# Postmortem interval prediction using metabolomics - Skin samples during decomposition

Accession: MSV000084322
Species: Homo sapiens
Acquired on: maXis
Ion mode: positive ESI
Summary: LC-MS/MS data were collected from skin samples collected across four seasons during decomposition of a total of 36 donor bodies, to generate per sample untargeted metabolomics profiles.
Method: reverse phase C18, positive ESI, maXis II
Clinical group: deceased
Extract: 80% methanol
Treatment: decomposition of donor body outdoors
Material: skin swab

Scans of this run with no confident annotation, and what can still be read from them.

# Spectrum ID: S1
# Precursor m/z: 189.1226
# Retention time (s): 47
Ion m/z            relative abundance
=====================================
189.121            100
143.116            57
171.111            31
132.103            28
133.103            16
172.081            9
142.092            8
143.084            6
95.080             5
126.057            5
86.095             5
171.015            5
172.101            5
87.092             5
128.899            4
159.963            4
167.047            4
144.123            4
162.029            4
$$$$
Likely Gly-Leu, CC(C)CC(NC(=O)CN)C(=O)O or a close isomer (C8H16N2O3, [M+H]+). Class: Carboxylic acids and derivatives. A better scan would help confirm this.
Annotated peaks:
  m/z 86.095 C5H12N+ loss of C3H5NO3
  m/z 87.092 C4H11N2+ loss of C4H6O3
  m/z 132.103 C6H14NO2+ loss of C2H3NO
  m/z 143.116 C7H15N2O+ loss of CH2O2
  m/z 171.111 C8H15N2O2+ loss of H2O
  m/z 189.121 precursor
Chance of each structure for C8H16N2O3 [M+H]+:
  76% Gly-Leu, CC(C)CC(NC(=O)CN)C(=O)O
  3% Gly-Ile, CCC(C)C(NC(=O)CN)C(=O)O
  21% something else

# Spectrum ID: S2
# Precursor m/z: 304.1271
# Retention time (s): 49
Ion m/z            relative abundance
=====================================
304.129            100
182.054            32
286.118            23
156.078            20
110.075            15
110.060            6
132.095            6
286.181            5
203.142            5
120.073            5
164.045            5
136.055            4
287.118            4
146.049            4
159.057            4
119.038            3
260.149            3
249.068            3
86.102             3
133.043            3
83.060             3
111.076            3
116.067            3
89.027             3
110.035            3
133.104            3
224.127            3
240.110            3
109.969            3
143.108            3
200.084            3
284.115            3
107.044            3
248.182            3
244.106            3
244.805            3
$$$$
Likely formula C15H17N3O4 ([M+H]+, ion C15H18N3O4+). Class: Carboxylic acids and derivatives. A better scan would help confirm this.
Annotated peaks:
  m/z 83.060 C4H7N2+
  m/z 107.044 C2H7N2O3+ loss of C13H11NO
  m/z 110.035 C4H4N3O+ loss of C11H14O3
  m/z 110.060 C6H8NO+ loss of C9H10N2O3
  m/z 156.078 C6H10N3O2+ loss of C9H8O2
  m/z 159.057 C9H7N2O+ loss of C6H11NO3
  m/z 164.045 C7H6N3O2+ loss of C8H12O2
  m/z 182.054 C7H8N3O3+ loss of C8H10O
  m/z 244.106 C13H14N3O2+ loss of C2H4O2
  m/z 286.118 C15H16N3O3+ loss of H2O
  m/z 304.129 precursor
Chance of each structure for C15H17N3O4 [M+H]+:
  14% O=C(CC(O)c1ccccc1)NC(Cc1cnc[nH]1)C(=O)O (in silico)
  86% something else

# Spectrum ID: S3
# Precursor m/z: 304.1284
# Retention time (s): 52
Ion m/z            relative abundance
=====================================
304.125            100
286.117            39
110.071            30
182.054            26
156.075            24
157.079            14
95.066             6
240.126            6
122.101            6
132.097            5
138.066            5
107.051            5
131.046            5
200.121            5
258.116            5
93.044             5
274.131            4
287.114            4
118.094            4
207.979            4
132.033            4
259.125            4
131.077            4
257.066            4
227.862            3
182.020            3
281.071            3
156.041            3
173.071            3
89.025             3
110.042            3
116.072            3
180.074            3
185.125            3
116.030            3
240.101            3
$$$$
Precursor loses H2O to 286.117. Fragments with one fitting formula: 116.072 C5H10NO2+.

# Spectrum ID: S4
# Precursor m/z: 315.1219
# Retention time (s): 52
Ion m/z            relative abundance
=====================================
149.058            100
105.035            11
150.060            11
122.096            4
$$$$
[M+H]+ of C18H18O5, probably Diethylene glycol dibenzoate, O=C(OCCOCCOC(=O)c1ccccc1)c1ccccc1. A better scan would help confirm this.
Annotated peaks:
  m/z 105.035 C7H5O+ benzoyl
  m/z 149.058 C9H9O2+ loss of C9H10O3
Chance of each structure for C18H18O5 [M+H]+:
  87% Diethylene glycol dibenzoate, O=C(OCCOCCOC(=O)c1ccccc1)c1ccccc1
  13% something else

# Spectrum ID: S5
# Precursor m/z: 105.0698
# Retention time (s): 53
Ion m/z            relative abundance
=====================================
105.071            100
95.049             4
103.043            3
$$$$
Best ion formula, uncertain: C8H9+. This ion alone may not settle the call.

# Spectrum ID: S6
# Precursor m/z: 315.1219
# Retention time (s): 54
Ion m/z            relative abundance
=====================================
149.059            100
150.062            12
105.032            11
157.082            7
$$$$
[M+H]+ of C18H18O5, probably Diethylene glycol dibenzoate, O=C(OCCOCCOC(=O)c1ccccc1)c1ccccc1. A better scan would help confirm this.
Annotated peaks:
  m/z 149.059 C9H9O2+ loss of C9H10O3
Chance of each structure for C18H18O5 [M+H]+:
  85% Diethylene glycol dibenzoate, O=C(OCCOCCOC(=O)c1ccccc1)c1ccccc1
  15% something else

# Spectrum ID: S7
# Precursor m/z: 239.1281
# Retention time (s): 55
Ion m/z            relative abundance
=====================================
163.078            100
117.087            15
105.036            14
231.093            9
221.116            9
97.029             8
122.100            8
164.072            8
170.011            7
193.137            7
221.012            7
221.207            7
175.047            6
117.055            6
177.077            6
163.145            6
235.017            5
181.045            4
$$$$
Best ion formula, uncertain: C13H19O4+. Much of the strong signal is not assigned to this ion.

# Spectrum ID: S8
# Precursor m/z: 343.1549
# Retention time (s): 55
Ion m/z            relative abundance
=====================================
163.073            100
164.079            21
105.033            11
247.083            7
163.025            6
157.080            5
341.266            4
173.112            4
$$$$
Best ion formula, uncertain: C20H23O5+. Much of the strong signal is not assigned to this ion.

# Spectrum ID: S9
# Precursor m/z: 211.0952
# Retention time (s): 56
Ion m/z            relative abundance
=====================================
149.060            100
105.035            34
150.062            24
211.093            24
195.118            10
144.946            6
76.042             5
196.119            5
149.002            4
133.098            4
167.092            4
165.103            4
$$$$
[M+H]+ of C11H14O4, probably 2-(2-Hydroxyethoxy)ethyl benzoate, O=C(OCCOCCO)c1ccccc1. Class: Benzene and substituted derivatives. A better scan would help confirm this.
Annotated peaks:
  m/z 105.035 C7H5O+ benzoyl
  m/z 149.060 C9H9O2+ loss of C2H6O2
Chance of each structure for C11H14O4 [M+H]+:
  74% 2-(2-Hydroxyethoxy)ethyl benzoate, O=C(OCCOCCO)c1ccccc1
  26% something else

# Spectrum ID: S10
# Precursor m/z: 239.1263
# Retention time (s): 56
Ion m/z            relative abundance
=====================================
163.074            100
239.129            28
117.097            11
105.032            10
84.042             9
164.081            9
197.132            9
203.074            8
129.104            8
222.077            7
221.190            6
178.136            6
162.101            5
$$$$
Likely formula C13H18O4 ([M+H]+, ion C13H19O4+). A better scan would help confirm this.
Annotated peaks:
  m/z 105.032 C7H5O+ loss of C6H14O3
  m/z 163.074 C10H11O2+ loss of C3H8O2
  m/z 239.129 precursor
Chance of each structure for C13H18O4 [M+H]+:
  17% 1-(2-hydroxypropoxy)propan-2-yl benzoate, CC(O)COCC(C)OC(=O)c1ccccc1
  8% 1-(1-hydroxypropan-2-yloxy)propan-2-yl benzoate, CC(CO)OCC(C)OC(=O)c1ccccc1
  8% 2-(2-hydroxypropoxy)propyl benzoate, CC(O)COC(C)COC(=O)c1ccccc1
  5% 3-(3-hydroxypropoxy)propyl benzoate, O=C(OCCCOCCCO)c1ccccc1
  4% 2-(1-hydroxypropan-2-yloxy)propyl benzoate, CC(CO)OC(C)COC(=O)c1ccccc1
  58% something else

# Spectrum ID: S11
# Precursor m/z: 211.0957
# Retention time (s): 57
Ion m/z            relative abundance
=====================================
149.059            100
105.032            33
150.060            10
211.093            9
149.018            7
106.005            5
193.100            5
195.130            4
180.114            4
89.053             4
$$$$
[M+H]+ of C11H14O4, probably 2-(2-Hydroxyethoxy)ethyl benzoate, O=C(OCCOCCO)c1ccccc1. Class: Benzene and substituted derivatives. A better scan would help confirm this.
Annotated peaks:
  m/z 105.032 C7H5O+ benzoyl
  m/z 149.059 C9H9O2+ loss of C2H6O2
Chance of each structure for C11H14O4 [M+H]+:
  77% 2-(2-Hydroxyethoxy)ethyl benzoate, O=C(OCCOCCO)c1ccccc1
  23% something else

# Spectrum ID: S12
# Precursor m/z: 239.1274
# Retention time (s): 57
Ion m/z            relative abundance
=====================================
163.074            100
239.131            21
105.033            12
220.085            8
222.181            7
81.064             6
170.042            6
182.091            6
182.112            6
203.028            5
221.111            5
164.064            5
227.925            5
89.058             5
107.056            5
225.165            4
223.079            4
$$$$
Likely formula C13H18O4 ([M+H]+, ion C13H19O4+). Class: Benzene and substituted derivatives. A better scan would help confirm this.
Annotated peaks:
  m/z 89.058 C4H9O2+ loss of C9H10O2
  m/z 105.033 C7H5O+ loss of C6H14O3
  m/z 163.074 C10H11O2+ loss of C3H8O2
Chance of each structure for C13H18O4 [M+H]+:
  30% 1-(2-hydroxypropoxy)propan-2-yl benzoate, CC(O)COCC(C)OC(=O)c1ccccc1
  11% 3-(3-hydroxypropoxy)propyl benzoate, O=C(OCCCOCCCO)c1ccccc1
  5% 2-(2-hydroxypropoxy)propyl benzoate, CC(O)COC(C)COC(=O)c1ccccc1
  5% 1-(1-hydroxypropan-2-yloxy)propan-2-yl benzoate, CC(CO)OCC(C)OC(=O)c1ccccc1
  3% 2-(1-hydroxypropan-2-yloxy)propyl benzoate, CC(CO)OC(C)COC(=O)c1ccccc1
  46% something else

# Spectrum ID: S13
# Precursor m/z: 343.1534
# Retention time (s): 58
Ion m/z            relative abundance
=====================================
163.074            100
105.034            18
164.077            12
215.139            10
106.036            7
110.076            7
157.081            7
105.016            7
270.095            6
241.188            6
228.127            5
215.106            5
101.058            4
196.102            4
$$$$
Tentatively Di(propylene glycol) dibenzoate, CC(COCC(C)OC(=O)c1ccccc1)OC(=O)c1ccccc1 (C20H22O5, [M+H]+).
Annotated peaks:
  m/z 101.058 C5H9O2+
  m/z 105.034 C7H5O+
  m/z 163.074 C10H11O2+ loss of C10H12O3
  m/z 215.106 C14H15O2+ loss of C6H8O3
Chance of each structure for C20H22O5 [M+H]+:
  60% Di(propylene glycol) dibenzoate, CC(COCC(C)OC(=O)c1ccccc1)OC(=O)c1ccccc1
  9% 2-(2-benzoyloxypropoxy)propyl benzoate, CC(COC(=O)c1ccccc1)OCC(C)OC(=O)c1ccccc1
  5% 3-(3-benzoyloxypropoxy)propyl benzoate, O=C(OCCCOCCCOC(=O)c1ccccc1)c1ccccc1
  26% something else

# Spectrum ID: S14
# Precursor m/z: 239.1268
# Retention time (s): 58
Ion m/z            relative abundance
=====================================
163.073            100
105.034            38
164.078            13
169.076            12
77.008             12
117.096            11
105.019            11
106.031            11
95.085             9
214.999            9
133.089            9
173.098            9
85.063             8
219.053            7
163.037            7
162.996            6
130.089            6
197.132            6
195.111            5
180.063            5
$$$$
Ion formula C13H19O4+; adduct and structure open. A better scan would help confirm this. Much of the strong signal is not assigned to this ion.

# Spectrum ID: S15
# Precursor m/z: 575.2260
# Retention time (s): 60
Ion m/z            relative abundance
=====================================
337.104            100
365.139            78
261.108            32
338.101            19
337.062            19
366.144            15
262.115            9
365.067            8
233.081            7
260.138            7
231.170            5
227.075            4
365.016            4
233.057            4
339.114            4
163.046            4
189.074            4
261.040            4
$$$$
Likely formula C31H36O9 ([M+Na]+, ion C31H36NaO9+).
Annotated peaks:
  m/z 227.075 C7H15O8+
  m/z 231.170 C14H24NaO+
  m/z 233.081 C13H13O4+
  m/z 261.108 C13H18NaO4+

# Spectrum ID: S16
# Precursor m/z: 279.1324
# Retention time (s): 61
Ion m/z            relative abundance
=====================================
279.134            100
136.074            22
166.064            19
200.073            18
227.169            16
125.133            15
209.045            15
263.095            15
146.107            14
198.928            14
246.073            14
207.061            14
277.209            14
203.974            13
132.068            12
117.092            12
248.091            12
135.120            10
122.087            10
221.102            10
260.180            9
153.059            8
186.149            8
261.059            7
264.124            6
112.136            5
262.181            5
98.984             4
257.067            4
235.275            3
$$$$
Best ion formula, uncertain: C14H19N2O4+. A better scan would help confirm this.
